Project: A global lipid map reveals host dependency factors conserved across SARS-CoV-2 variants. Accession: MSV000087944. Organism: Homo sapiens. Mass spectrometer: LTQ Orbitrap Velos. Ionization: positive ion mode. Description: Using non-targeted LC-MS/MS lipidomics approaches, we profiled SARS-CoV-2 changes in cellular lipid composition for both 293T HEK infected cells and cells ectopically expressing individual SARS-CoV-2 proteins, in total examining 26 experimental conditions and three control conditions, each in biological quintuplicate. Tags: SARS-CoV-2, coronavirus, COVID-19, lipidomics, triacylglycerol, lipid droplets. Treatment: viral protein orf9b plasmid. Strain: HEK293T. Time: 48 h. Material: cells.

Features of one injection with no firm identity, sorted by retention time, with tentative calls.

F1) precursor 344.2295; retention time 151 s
104.9926	11
122.9049	6
133.0866	100	C6H13O3+
159.0825	6
177.1123	33	C8H17O4+
203.1087	9
219.8863	7
249.0660	7
281.8754	6
285.9346	6
300.7652	6
313.7441	6
324.0661	6
327.2016	36
ID: Likely heptaethylene glycol, OCCOCCOCCOCCOCCOCCOCCO (C14H30O8, [M+NH4]+). A better scan would help confirm this. Estimated probability 0.87.
Possible structures for C14H30O8 [M+NH4]+ (probability): 0.87 heptaethylene glycol, OCCOCCOCCOCCOCCOCCOCCO | 0.13 something else

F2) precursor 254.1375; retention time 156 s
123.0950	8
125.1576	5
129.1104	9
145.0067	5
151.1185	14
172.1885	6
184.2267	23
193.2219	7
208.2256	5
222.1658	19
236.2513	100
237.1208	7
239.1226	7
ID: Best ion formula, uncertain: C11H21NNaO4+. Another ion of the same compound would help confirm this. Much of the strong signal is not assigned to this ion.

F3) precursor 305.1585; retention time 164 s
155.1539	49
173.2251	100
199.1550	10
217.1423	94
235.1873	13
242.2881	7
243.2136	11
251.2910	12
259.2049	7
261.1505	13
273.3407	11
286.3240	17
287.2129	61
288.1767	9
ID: The ion is C12H26NaO7+. Another ion of the same compound would help confirm this. Much of the strong signal is not assigned to this ion.

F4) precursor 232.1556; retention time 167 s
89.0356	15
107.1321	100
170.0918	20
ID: Best ion formula, uncertain: C11H22NO4+. Much of the strong signal is not assigned to this ion.

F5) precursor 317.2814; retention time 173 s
128.9543	12
234.9192	11
256.2287	100	C15H30NO2+ (C2H7NO lost)
271.2074	6
317.2814	48	C17H37N2O3+ (precursor)
ID: Likely formula C17H36N2O3 ([M+H]+, ion C17H37N2O3+). A better scan would help confirm this. Estimated probability 0.78.
Possible structures for C17H36N2O3 [M+H]+ (probability): 0.06 O=C(CCCCCCCCCCCO)NCCCNCCO (in silico) | 0.06 CCCCCCCCCC(O)CC(=O)NCCCNCCO (in silico) | 0.88 something else

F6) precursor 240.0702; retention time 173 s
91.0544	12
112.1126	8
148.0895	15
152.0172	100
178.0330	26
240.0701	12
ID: Ranked ion formulas (unconfirmed): C11H14NO3S+, score 0.88. The first would be C11H13NO3S as [M+H]+. Under C11H14NO3S+: peaks explained: 178.0330 C9H8NOS+, 152.0172 C7H6NOS+, 91.0544 C7H7+.

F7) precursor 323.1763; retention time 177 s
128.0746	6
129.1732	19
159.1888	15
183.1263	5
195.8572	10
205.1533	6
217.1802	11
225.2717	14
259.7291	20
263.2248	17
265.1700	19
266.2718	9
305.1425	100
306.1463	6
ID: Best ion formula, uncertain: C20H23N2O2+.

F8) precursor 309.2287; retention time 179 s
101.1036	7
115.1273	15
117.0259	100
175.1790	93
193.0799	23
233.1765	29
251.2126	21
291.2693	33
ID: Best ion formula, uncertain: C15H33O6+. A better scan would help confirm this. Much of the strong signal is not assigned to this ion.

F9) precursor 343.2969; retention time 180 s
282.2441	100	C17H32NO2+ (C2H7NO lost)
343.2969	15	C19H39N2O3+ (precursor)
ID: Best ion formula, uncertain: C19H39N2O3+. Estimated probability 0.81.

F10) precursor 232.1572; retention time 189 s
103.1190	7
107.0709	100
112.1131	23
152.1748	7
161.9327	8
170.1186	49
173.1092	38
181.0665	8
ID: By mass alone: 170.1186 C9H16NO2+, 112.1131 C7H14N+.

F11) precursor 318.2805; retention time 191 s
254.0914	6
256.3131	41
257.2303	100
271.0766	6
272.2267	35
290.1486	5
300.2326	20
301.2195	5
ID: Best ion formula, uncertain: C21H36NO+. Much of the strong signal is not assigned to this ion.

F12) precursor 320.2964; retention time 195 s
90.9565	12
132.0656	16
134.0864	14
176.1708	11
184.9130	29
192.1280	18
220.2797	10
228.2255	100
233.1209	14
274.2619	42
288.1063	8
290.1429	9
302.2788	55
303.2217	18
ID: Best ion formula, uncertain: C21H38NO+. A better scan would help confirm this. Much of the strong signal is not assigned to this ion.

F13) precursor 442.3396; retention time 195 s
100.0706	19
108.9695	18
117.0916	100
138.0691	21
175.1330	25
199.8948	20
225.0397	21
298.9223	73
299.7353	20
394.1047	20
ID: Tentatively PPG (7), CC(O)COC(C)COC(C)COC(C)COC(C)COC(C)COC(C)CO (C21H44O8, [M+NH4]+).

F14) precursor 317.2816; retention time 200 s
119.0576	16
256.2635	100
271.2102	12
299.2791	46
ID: The ion is C17H37N2O3+. A better scan would help confirm this.

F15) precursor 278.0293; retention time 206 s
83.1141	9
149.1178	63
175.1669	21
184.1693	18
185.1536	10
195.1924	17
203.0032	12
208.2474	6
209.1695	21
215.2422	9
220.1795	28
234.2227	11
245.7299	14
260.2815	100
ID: The ion is C11H13NNaO2S2+. Another ion of the same compound would help confirm this. Much of the strong signal is not assigned to this ion.

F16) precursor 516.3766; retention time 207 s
117.0917	12	C6H13O2+
129.1280	14	C8H17O+
133.0866	100	C6H13O3+
173.1546	20	C10H21O2+
177.1131	31	C8H17O4+
217.1815	8	C12H25O3+
221.1389	5	C10H21O5+
ID: Tentatively CCCCCCOCCOCCOCCOCCOCCOCCOCCOCCOCCO (C24H50O10, [M+NH4]+). Likely class: Organooxygen compounds. Estimated probability 0.62.
Possible structures for C24H50O10 [M+NH4]+ (probability): 0.62 CCCCCCOCCOCCOCCOCCOCCOCCOCCOCCOCCO | 0.03 CCC(C)CCOCCOCCOCCOCCOCCOCCOCCOCCOCCO (in silico) | 0.35 something else

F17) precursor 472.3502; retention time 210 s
117.0916	9	C6H13O2+
129.1281	12	C8H17O+
133.0867	100	C6H13O3+
173.1545	23	C10H21O2+
177.1131	33	C8H17O4+
217.1813	10	C12H25O3+
221.1388	4	C10H21O5+
371.2284	5	C16H35O9+
455.3236	6	C22H47O9+ (NH3 lost)
ID: Tentatively CCCCCCOCCOCCOCCOCCOCCOCCOCCOCCO (C22H46O9, [M+NH4]+). Likely class: Organooxygen compounds. Estimated probability 0.66.
Possible structures for C22H46O9 [M+NH4]+ (probability): 0.66 CCCCCCOCCOCCOCCOCCOCCOCCOCCOCCO | 0.08 CCC(C)CCOCCOCCOCCOCCOCCOCCOCCOCCO | 0.26 something else

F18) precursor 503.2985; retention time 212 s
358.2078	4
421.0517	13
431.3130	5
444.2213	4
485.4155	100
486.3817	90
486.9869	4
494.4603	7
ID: Best ion formula, uncertain: C24H43N2O9+. Another ion of the same compound would help confirm this. Much of the strong signal is not assigned to this ion.

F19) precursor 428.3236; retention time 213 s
117.0914	7	C6H13O2+
129.1281	13	C8H17O+
133.0866	100	C6H13O3+
173.1544	24	C10H21O2+
177.1131	30	C8H17O4+
217.1807	11	C12H25O3+
261.1115	4
327.2029	10	C14H31O8+
411.2973	11	C20H43O8+ (NH3 lost)
ID: Tentatively CCCCCCOCCOCCOCCOCCOCCOCCOCCO (C20H42O8, [M+NH4]+). Likely class: Organooxygen compounds. Estimated probability 0.51.
Possible structures for C20H42O8 [M+NH4]+ (probability): 0.51 CCCCCCOCCOCCOCCOCCOCCOCCOCCO | 0.10 CCC(C)CCOCCOCCOCCOCCOCCOCCOCCO | 0.06 CC(C)(C)CCOCCOCCOCCOCCOCCOCCOCCO | 0.03 CCCC(C)COCCOCCOCCOCCOCCOCCOCCO | 0.30 something else

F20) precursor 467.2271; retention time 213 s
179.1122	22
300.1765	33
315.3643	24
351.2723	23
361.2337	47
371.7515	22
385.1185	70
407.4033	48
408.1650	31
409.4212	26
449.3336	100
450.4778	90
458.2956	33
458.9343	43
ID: Best ion formula, uncertain: C22H36NaO9+. Another ion of the same compound would help confirm this. Much of the strong signal is not assigned to this ion.

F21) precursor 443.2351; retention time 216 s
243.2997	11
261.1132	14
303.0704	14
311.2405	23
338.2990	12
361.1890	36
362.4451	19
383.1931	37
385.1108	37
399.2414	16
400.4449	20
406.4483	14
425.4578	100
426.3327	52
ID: Best ion formula, uncertain: C28H31N2O3+. A better scan would help confirm this. Much of the strong signal is not assigned to this ion.

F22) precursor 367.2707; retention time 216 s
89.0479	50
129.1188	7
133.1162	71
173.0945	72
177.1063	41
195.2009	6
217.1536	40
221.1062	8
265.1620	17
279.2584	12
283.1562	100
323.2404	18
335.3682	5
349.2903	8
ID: The ion is C18H39O7+. A better scan would help confirm this. Much of the strong signal is not assigned to this ion.

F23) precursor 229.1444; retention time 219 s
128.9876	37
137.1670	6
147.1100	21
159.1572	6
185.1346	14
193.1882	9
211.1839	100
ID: The ion is C12H21O4+. A better scan would help confirm this. Much of the strong signal is not assigned to this ion.

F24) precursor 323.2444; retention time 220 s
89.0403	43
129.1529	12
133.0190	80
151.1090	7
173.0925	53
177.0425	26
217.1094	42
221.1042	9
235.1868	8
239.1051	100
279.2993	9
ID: The ion is C16H35O6+. A better scan would help confirm this. Much of the strong signal is not assigned to this ion.

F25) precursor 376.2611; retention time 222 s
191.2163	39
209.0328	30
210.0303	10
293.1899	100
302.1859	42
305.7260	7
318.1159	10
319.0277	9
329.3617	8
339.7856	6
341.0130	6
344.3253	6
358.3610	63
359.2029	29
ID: Best ion formula, uncertain: C21H34N3O3+. A better scan would help confirm this. Much of the strong signal is not assigned to this ion.

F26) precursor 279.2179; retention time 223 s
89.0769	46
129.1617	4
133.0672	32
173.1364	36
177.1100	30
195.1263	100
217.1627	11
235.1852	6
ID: Best ion formula, uncertain: C14H31O5+. A better scan would help confirm this. Much of the strong signal is not assigned to this ion.

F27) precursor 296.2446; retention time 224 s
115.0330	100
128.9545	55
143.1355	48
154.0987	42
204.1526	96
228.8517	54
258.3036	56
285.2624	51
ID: Best ion formula, uncertain: C14H34NO5+. Another ion of the same compound would help confirm this.

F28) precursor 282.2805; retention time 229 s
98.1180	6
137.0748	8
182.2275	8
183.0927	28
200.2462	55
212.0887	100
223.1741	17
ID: Best ion formula, uncertain: C18H36NO+. Much of the strong signal is not assigned to this ion.

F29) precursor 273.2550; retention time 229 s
212.2018	100	C13H26NO+ (C2H7NO lost)
227.9419	11
273.2548	38	C15H33N2O2+ (precursor)
ID: Best ion formula, uncertain: C15H33N2O2+. Estimated probability 0.68.
